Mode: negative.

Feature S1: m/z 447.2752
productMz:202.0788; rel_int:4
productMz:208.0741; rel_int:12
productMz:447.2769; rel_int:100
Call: Ion formula probably C26H39O6-.
Peak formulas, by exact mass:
  208.0741 C11H12O4-•
  447.2769 C26H39O6- precursor
Ranked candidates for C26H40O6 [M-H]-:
  COC(=O)C1=C(C)C(C)(CC=C(C)CCC=C(C)CCC(O)C(C)(C)O)C(=O)C(C)=C1O, p=0.48
  something else, p=0.52

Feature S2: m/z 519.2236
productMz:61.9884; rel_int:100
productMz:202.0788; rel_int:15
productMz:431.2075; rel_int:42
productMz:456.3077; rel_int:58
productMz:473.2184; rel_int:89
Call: Ion formula C27H35O10-; adduct and structure open. Some main peaks are unassigned, so the spectrum may be mixed.

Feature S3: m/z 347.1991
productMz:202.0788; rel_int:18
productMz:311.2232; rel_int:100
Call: Ion formula probably C18H32ClO4-.
Peak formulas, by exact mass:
  311.2232 C18H31O4-

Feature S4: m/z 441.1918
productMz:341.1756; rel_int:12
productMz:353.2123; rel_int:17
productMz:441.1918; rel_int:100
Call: Ion formula C25H29O7-; adduct and structure open.
Peak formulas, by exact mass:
  341.1756 C21H25O4-
  353.2123 C23H29O3-
  441.1918 C25H29O7- precursor

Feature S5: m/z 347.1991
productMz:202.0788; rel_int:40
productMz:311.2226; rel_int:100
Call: Ion formula probably C18H32ClO4-.
Peak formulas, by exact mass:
  311.2226 C18H31O4-

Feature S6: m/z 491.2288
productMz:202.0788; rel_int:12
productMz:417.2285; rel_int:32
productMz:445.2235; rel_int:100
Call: Ion formula C26H35O9-; adduct and structure open.
Peak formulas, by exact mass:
  417.2285 C24H33O6-
  445.2235 C25H33O7-

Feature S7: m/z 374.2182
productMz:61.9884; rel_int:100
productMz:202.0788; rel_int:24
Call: Ion formula probably C18H32NO7-.

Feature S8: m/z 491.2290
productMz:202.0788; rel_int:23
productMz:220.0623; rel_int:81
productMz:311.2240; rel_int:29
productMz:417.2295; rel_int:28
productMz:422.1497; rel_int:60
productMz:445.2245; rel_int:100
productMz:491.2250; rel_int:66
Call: Losses from the precursor: CH2O2 to 445.2245, C2H2O3 to 417.2295.
